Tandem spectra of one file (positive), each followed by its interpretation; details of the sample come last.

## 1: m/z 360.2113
70.067 33
72.082 57
84.046 25
84.082 37
86.097 100 (C5H12N+)
102.056 38 (C4H8NO2+)
110.071 29 (C5H8N3+)
120.080 36
129.103 61 (C6H13N2O+)
130.087 13 (C6H12NO2+)
132.102 50 (C6H14NO2+)
136.077 27 (C8H10NO+)
143.119 28 (C7H15N2O+)
150.061 10
156.103 11 (C8H14NO2+)
185.166 14 (C10H21N2O+)
197.129 49 (C10H17N2O2+)
201.124 59 (C9H17N2O3+)
215.120 10
243.134 55 (C11H19N2O4+)
247.112 51
263.138 12
Annotation: Likely formula C16H29N3O6 ([M+H]+, ion C16H30N3O6+). This scan alone may not settle the call. (p = 0.85). Observed at 3.8 min.
Candidates for C16H29N3O6 [M+H]+, with the chance of each: Glu-Val-Leu, CC(C)CC(NC(=O)C(NC(=O)C(N)CCC(=O)O)C(C)C)C(=O)O, p=9% | Glu-Leu-Val, CC(C)CC(NC(=O)C(N)CCC(=O)O)C(=O)NC(C(=O)O)C(C)C, p=7% | Glu-Val-Ile, CCC(C)C(NC(=O)C(NC(=O)C(N)CCC(=O)O)C(C)C)C(=O)O, p=3% | Glu-Ile-Val, CCC(C)C(NC(=O)C(N)CCC(=O)O)C(=O)NC(C(=O)O)C(C)C, p=3% | something else, p=78%

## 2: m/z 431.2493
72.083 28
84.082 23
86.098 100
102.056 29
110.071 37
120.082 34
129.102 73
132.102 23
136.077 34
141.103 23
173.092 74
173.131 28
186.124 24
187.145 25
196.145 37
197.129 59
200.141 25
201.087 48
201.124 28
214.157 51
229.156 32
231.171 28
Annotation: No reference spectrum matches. Formula: undetermined. By mass alone: 173.092 C7H13N2O3+, 141.103 C7H13N2O+, 136.077 C8H10NO+, 120.082 C8H10N+, 110.071 C5H8N3+, 86.098 C5H12N+. Possible markers: 136.077 (tyrosine immonium), 120.082 (phenylalanine immonium), 110.071 (histidine immonium). Observed at 3.8 min.

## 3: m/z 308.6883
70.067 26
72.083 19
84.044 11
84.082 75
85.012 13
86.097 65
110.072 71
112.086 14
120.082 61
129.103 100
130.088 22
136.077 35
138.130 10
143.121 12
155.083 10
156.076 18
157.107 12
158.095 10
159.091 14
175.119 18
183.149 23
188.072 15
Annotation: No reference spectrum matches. Formula: undetermined. By mass alone: 86.097 C5H12N+, 84.044 C4H6NO+. Possible markers: 86.097 (leucine or isoleucine immonium). Observed at 3.6 min.

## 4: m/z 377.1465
70.066 13 (C4H8N+)
84.081 22 (C5H10N+)
86.098 28
104.053 10
110.072 35 (C5H8N3+)
120.081 59 (C8H10N+)
129.103 57 (C6H13N2O+)
136.076 19 (C8H10NO+)
141.102 12
156.076 9
159.061 9
159.093 12 (C10H11N2+)
171.078 18 (C7H11N2O3+)
172.086 15
173.127 10
201.124 13 (C9H17N2O3+)
216.078 11 (C11H10N3O2+)
219.081 9
231.126 9
243.089 100
244.091 17
377.148 38 (C17H21N4O6+ (precursor))
Annotation: [M+H]+ of C17H20N4O6; best candidate, uncertain: Riboflavin, Cc1cc2nc3c(=O)[nH]c(=O)nc-3n(CC(O)C(O)C(O)CO)c2cc1C. Likely class: Pteridines and derivatives. (p = 0.60). Observed at 3.8 min.
Candidates for C17H20N4O6 [M+H]+, with the chance of each: Riboflavin, Cc1cc2nc3c(=O)[nH]c(=O)nc-3n(CC(O)C(O)C(O)CO)c2cc1C, p=60% | Cc1cc2nc3[nH]c(=O)n(CC(O)C(O)C(O)CO)c(=O)c3nc2cc1C, p=9% | Cc1cc2nc(-c3nnco3)c(=O)n(CC(O)C(O)C(O)CO)c2cc1C, p=8% | Cc1cccc2c1nc1c(=O)n(C)c(=O)nc-1n2CC(O)C(O)C(O)CO, p=6% | something else, p=17%

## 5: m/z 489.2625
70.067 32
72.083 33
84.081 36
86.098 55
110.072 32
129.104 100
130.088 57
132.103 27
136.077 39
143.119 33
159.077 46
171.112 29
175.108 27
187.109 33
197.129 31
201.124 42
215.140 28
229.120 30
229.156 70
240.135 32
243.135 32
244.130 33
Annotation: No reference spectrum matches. Formula: undetermined. By mass alone: 159.077 C6H11N2O3+, 143.119 C7H15N2O+, 132.103 C6H14NO2+, 129.104 C6H13N2O+, 110.072 C5H8N3+, 84.081 C5H10N+. Possible markers: 110.072 (histidine immonium), 84.081 (lysine or pipecolate immonium). Observed at 3.6 min.

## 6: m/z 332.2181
70.066 15 (C4H8N+)
72.083 13
74.061 8 (C3H8NO+)
84.047 11
84.082 14
86.097 28 (C5H12N+)
101.071 10 (C4H9N2O+)
110.073 16
120.082 23 (C8H10N+)
128.108 20 (C7H14NO+)
129.103 36 (C6H13N2O+)
136.076 8 (C8H10NO+)
141.103 11 (C7H13N2O+)
146.062 11 (C9H8NO+)
147.114 7 (C6H15N2O2+)
155.120 6
157.134 12 (C8H17N2O+)
173.129 100 (C8H17N2O2+)
174.130 9
188.071 18
201.124 8 (C9H17N2O3+)
263.140 20
Annotation: Likely formula C15H29N3O5 ([M+H]+, ion C15H30N3O5+). (p = 0.94). Observed at 3.7 min.
Candidates for C15H29N3O5 [M+H]+, with the chance of each: Thr-Val-Ile, CCC(C)C(NC(=O)C(NC(=O)C(N)C(C)O)C(C)C)C(=O)O, p=19% | Thr-Val-Leu, CC(C)CC(NC(=O)C(NC(=O)C(N)C(C)O)C(C)C)C(=O)O, p=17% | something else, p=64%

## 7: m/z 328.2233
70.067 55
72.083 15
84.046 14
84.082 47 (C5H10N+)
86.097 82 (C5H12N+)
91.055 20 (C7H7+)
110.073 36 (C5H8N3+)
112.086 13
120.082 59 (C8H10N+)
129.103 76 (C6H13N2O+)
130.088 16 (C6H12NO2+)
136.077 100
137.080 11
156.077 15 (C6H10N3O2+)
169.135 31 (C9H17N2O+)
183.149 15 (C10H19N2O+)
185.166 17 (C10H21N2O+)
208.030 12
215.140 29 (C10H19N2O3+)
226.125 12
229.155 100 (C11H21N2O3+ (C5H9NO lost))
326.182 37
Annotation: Likely formula C16H29N3O4 ([M+H]+, ion C16H30N3O4+). (p = 0.95). Observed at 3.8 min.
Candidates for C16H29N3O4 [M+H]+, with the chance of each: Diprotin B, CC(C)CC(NC(=O)C1CCCN1C(=O)C(N)C(C)C)C(=O)O, p=15% | CCC(C)C(NC(=O)C1CCCN1C(=O)C(N)C(C)C)C(=O)O, p=11% | something else, p=74%

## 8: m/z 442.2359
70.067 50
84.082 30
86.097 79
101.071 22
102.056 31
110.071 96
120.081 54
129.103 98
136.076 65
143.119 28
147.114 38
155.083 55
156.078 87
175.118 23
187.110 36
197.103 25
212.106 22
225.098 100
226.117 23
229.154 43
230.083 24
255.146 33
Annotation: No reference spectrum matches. Formula: undetermined. By mass alone: 147.114 C6H15N2O2+, 143.119 C7H15N2O+, 129.103 C6H13N2O+, 120.081 C8H10N+, 110.071 C5H8N3+, 102.056 C4H8NO2+, 101.071 C4H9N2O+, 86.097 C5H12N+. Possible markers: 120.081 (phenylalanine immonium), 110.071 (histidine immonium). Observed at 3.6 min.

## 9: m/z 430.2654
84.082 22 (C5H10N+)
86.097 100 (C5H12N+)
110.071 28 (C5H8N3+)
120.082 35 (C8H10N+)
129.103 71 (C6H13N2O+)
132.102 26 (C6H14NO2+)
136.075 25 (C8H10NO+)
143.119 30 (C7H15N2O+)
155.118 22 (C8H15N2O+)
156.078 17 (C6H10N3O2+)
159.090 29
173.092 17 (C7H13N2O3+)
173.129 30 (C8H17N2O2+)
183.111 27
187.145 16 (C9H19N2O2+)
196.145 19 (C10H18N3O+)
197.128 27
200.140 41 (C9H18N3O2+)
201.125 47 (C9H17N2O3+)
215.140 27 (C10H19N2O3+)
229.116 17 (C5H17N4O6+)
229.157 28
Annotation: Best ion formula, uncertain: C19H36N5O6+. The call may need more than this one scan. (p = 0.52). Observed at 3.8 min.

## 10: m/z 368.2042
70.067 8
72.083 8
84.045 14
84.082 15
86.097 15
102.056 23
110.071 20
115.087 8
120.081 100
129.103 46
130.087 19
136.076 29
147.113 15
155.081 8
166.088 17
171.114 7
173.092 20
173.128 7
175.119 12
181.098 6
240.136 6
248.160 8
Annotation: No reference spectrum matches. Formula: undetermined. By mass alone: 173.092 C7H13N2O3+, 171.114 C8H15N2O2+, 147.113 C6H15N2O2+, 130.087 C6H12NO2+, 129.103 C6H13N2O+, 120.081 C8H10N+, 115.087 C5H11N2O+, 110.071 C5H8N3+, 102.056 C4H8NO2+, 86.097 C5H12N+, 84.045 C4H6NO+. Possible markers: 120.081 (phenylalanine immonium), 110.071 (histidine immonium), 86.097 (leucine or isoleucine immonium). Observed at 3.6 min.

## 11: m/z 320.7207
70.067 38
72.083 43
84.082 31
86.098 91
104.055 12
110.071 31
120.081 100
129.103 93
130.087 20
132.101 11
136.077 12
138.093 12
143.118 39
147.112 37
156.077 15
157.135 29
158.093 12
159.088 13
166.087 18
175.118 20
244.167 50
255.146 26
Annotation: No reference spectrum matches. Formula: undetermined. By mass alone: 120.081 C8H10N+, 110.071 C5H8N3+. Possible markers: 120.081 (phenylalanine immonium), 110.071 (histidine immonium). Observed at 3.8 min.

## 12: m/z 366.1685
70.066 14 (C4H8N+)
84.045 26 (C4H6NO+)
84.082 29 (C5H10N+)
86.097 40 (C5H12N+)
102.056 31 (C4H8NO2+)
110.072 25 (C5H8N3+)
115.088 9
120.081 100 (C8H10N+)
129.103 55 (C6H13N2O+)
130.086 17 (C6H12NO2+)
136.076 31 (C8H10NO+)
141.102 8 (C7H13N2O+)
143.120 8
147.113 18 (C6H15N2O2+)
155.083 13 (C7H11N2O2+)
156.078 15 (C6H10N3O2+)
158.095 8
159.092 9 (C10H11N2+)
166.086 22 (C9H12NO2+)
173.091 27
173.128 8 (C8H17N2O2+)
175.116 9
Annotation: Best ion formula, uncertain: C17H24N3O6+. This scan alone may not settle the call. (p = 0.59). Observed at 3.6 min.

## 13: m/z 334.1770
70.067 59
72.083 34
84.045 20 (C4H6NO+)
84.082 38
86.098 68
102.056 17 (C4H8NO2+)
110.072 39 (C5H8N3+)
120.081 79 (C8H10N+)
128.107 18 (C7H14NO+)
129.103 73 (C6H13N2O+)
130.085 15
132.102 27 (C6H14NO2+)
136.077 28 (C8H10NO+)
141.103 36 (C7H13N2O+)
159.093 16 (C10H11N2+)
166.088 18 (C9H12NO2+)
173.129 100 (C8H17N2O2+)
174.133 16
201.124 18 (C9H17N2O3+)
215.141 15 (C10H19N2O3+)
233.152 26
263.140 78 (C14H19N2O3+ (C3H5NO lost))
Annotation: [M+H]+ of C17H23N3O4; a weak lead is Ala-Pro-Phe, CC(N)C(=O)N1CCCC1C(=O)NC(Cc1ccccc1)C(=O)O or something close to it. (p = 0.51). Observed at 3.8 min.
Candidates for C17H23N3O4 [M+H]+, with the chance of each: Ala-Pro-Phe, CC(N)C(=O)N1CCCC1C(=O)NC(Cc1ccccc1)C(=O)O, p=35% | Ala-Phe-Pro, CC(N)C(=O)NC(Cc1ccccc1)C(=O)N1CCCC1C(=O)O, p=4% | something else, p=61%

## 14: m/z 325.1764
70.067 2
84.082 3 (C5H10N+)
86.098 2 (C5H12N+)
101.061 2 (C5H9O2+)
110.072 2
120.080 3 (C8H10N+)
124.064 2
125.071 4 (C6H9N2O+)
126.055 5 (C6H8NO2+)
129.103 3 (C6H13N2O+)
136.077 2 (C8H10NO+)
163.087 1 (C9H11N2O+)
165.103 1 (C9H13N2O+)
207.113 19 (C11H15N2O2+)
208.115 2
215.138 1
225.124 29 (C11H17N2O3+)
226.126 4
229.155 3 (C11H21N2O3+ (C5H4O2 lost))
307.166 6 (C16H23N2O4+ (H2O lost))
308.168 1
325.176 100 (C16H25N2O5+ (precursor))
Annotation: Likely formula C16H24N2O5 ([M+H]+, ion C16H25N2O5+). This scan alone may not settle the call. (p = 0.74). Observed at 3.7 min.

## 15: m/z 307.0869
84.082 33 (C5H10N+)
86.098 32
93.035 19
95.061 16 (C5H7N2+)
96.069 16
108.045 17 (C6H6NO+)
110.071 23 (C5H8N3+)
120.045 54 (C7H6NO+)
120.081 38 (C8H10N+)
122.072 12 (C6H8N3+)
123.080 60 (C6H9N3+•)
124.088 100 (C6H10N3+)
129.103 42
136.041 24 (C7H6NO2+)
148.051 57 (C7H6N3O+)
156.077 14 (C6H10N3O2+)
184.006 38 (C5H4N4O2S+•)
186.033 14 (C6H8N3O2S+)
204.044 87
213.115 16 (C12H13N4+ (CH2O3S lost))
241.109 58 (C13H13N4O+ (H2O2S lost))
307.087 75 (C13H15N4O3S+ (precursor))
Annotation: [M+H]+ of C13H14N4O3S; best candidate, uncertain: Cc1cc(C)nc(NS(=O)(=O)c2ccc(NC=O)cc2)n1. Likely class: Benzene and substituted derivatives. (p = 0.69). Observed at 3.8 min.
Candidates for C13H14N4O3S [M+H]+, with the chance of each: Cc1cc(C)nc(NS(=O)(=O)c2ccc(NC=O)cc2)n1, p=69% | something else, p=31%

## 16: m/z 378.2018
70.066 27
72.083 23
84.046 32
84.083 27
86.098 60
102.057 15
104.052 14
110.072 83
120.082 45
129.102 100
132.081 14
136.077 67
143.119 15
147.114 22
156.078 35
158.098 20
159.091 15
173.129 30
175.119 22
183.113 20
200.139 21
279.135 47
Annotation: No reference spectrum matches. Formula: undetermined. By mass alone: 143.119 C7H15N2O+, 136.077 C8H10NO+, 132.081 C9H10N+, 120.082 C8H10N+, 110.072 C5H8N3+, 84.046 C4H6NO+, 70.066 C4H8N+. Possible markers: 136.077 (tyrosine immonium), 120.082 (phenylalanine immonium), 110.072 (histidine immonium). Observed at 3.6 min.

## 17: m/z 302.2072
70.068 11
72.083 80
84.047 13
84.082 32 (C5H10N+)
86.098 67
110.071 31 (C5H8N3+)
120.083 43
129.103 48 (C6H13N2O+)
130.065 16 (C9H8N+)
130.089 19
132.079 13
132.102 63 (C6H14NO2+)
136.077 19
143.118 100 (C7H15N2O+)
144.081 16 (C10H10N+)
146.062 34
157.135 15 (C8H17N2O+)
159.093 25 (C10H11N2+)
171.115 12 (C8H15N2O2+)
188.071 88
203.141 22 (C9H19N2O3+ (C5H9NO lost))
205.098 10
Annotation: Likely formula C14H27N3O4 ([M+H]+, ion C14H28N3O4+). This scan alone may not settle the call. (p = 0.87). Observed at 3.7 min.
Candidates for C14H27N3O4 [M+H]+, with the chance of each: Ala-Ile-Val, CCC(C)C(NC(=O)C(C)N)C(=O)NC(C(=O)O)C(C)C, p=7% | Ala-Val-Ile, CCC(C)C(NC(=O)C(NC(=O)C(C)N)C(C)C)C(=O)O, p=5% | something else, p=88%

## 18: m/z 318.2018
70.067 28
72.082 24
84.082 29 (C5H10N+)
85.040 10 (C3H5N2O+)
86.098 57
87.055 8 (C3H7N2O+)
102.055 10 (C4H8NO2+)
102.091 9 (C5H12NO+)
110.072 25 (C5H8N3+)
114.090 13
120.082 53 (C8H10N+)
127.088 20 (C6H11N2O+)
129.103 43 (C6H13N2O+)
130.087 15 (C6H12NO2+)
136.075 10
143.119 54 (C7H15N2O+)
147.116 8
150.059 9
156.078 10 (C6H10N3O2+)
159.114 100 (C7H15N2O2+)
173.128 13
201.126 10 (C12H15N3+•)
Annotation: [M+H]+ of C14H27N3O5; a weak lead is Ser-Val-Leu, CC(C)CC(NC(=O)C(NC(=O)C(N)CO)C(C)C)C(=O)O or something close to it. Likely class: Carboxylic acids and derivatives. This scan alone may not settle the call. (p = 0.51). Observed at 3.7 min.
Candidates for C14H27N3O5 [M+H]+, with the chance of each: Ser-Val-Ile, CCC(C)C(NC(=O)C(NC(=O)C(N)CO)C(C)C)C(=O)O, p=16% | Ser-Val-Leu, CC(C)CC(NC(=O)C(NC(=O)C(N)CO)C(C)C)C(=O)O, p=12% | Ser-Leu-Val, CC(C)CC(NC(=O)C(N)CO)C(=O)NC(C(=O)O)C(C)C, p=5% | something else, p=67%

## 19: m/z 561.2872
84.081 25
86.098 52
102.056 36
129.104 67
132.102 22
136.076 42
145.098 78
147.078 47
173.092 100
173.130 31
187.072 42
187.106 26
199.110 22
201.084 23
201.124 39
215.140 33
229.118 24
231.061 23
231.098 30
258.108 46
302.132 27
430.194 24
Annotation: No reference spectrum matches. Formula: undetermined. By mass alone: 173.092 C7H13N2O3+, 145.098 C6H13N2O2+, 136.076 C8H10NO+, 102.056 C4H8NO2+, 84.081 C5H10N+. Possible markers: 136.076 (tyrosine immonium), 84.081 (lysine or pipecolate immonium). Observed at 3.6 min.

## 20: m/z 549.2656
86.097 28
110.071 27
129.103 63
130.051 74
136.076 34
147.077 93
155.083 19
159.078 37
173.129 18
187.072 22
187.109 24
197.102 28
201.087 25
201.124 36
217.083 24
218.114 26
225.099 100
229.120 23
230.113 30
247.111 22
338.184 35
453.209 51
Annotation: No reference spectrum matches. Formula: undetermined. By mass alone: 147.077 C5H11N2O3+, 130.051 C5H8NO3+, 110.071 C5H8N3+, 86.097 C5H12N+. Possible markers: 110.071 (histidine immonium), 86.097 (leucine or isoleucine immonium). Observed at 3.6 min.

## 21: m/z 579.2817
86.097 51 (C5H12N+)
120.079 20
129.103 29 (C6H13N2O+)
131.082 39 (C5H11N2O2+)
136.077 28 (C8H10NO+)
150.059 23 (C5H12NO2S+)
157.134 19 (C8H17N2O+)
159.078 82 (C6H11N2O3+)
173.128 23 (C8H17N2O2+)
185.130 20
187.107 20
187.144 16 (C9H19N2O2+)
201.124 20 (C9H17N2O3+)
215.139 17 (C10H19N2O3+)
228.100 94
246.108 70
263.143 27
271.142 20 (C11H19N4O4+)
299.135 100
317.147 68 (C12H21N4O6+)
402.237 16 (C17H32N5O6+)
430.230 21
Annotation: Best ion formula, uncertain: C23H43N6O9S+. This scan alone may not settle the call. (p = 0.71). Observed at 3.8 min.

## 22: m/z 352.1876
70.067 12
72.083 15
84.082 16 (C5H10N+)
86.097 21 (C5H12N+)
103.055 7 (C8H7+)
110.072 16 (C5H8N3+)
114.093 9 (C6H12NO+)
120.081 51 (C8H10N+)
128.107 8 (C7H14NO+)
129.103 33 (C6H13N2O+)
130.065 13 (C9H8N+)
136.076 41 (C8H10NO+)
143.083 9
147.112 7
150.057 10
159.114 100 (C7H15N2O2+)
160.116 7
163.085 7
166.088 19 (C9H12NO2+)
173.127 9
175.117 12
255.146 7
Annotation: Likely formula C17H25N3O5 ([M+H]+, ion C17H26N3O5+). (p = 0.89). Observed at 3.8 min.

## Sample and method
Sample origin: Rattus norvegicus
MS platform: impact
Sample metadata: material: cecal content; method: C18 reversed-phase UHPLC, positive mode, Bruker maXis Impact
Tags: GNPS, Metabolomics
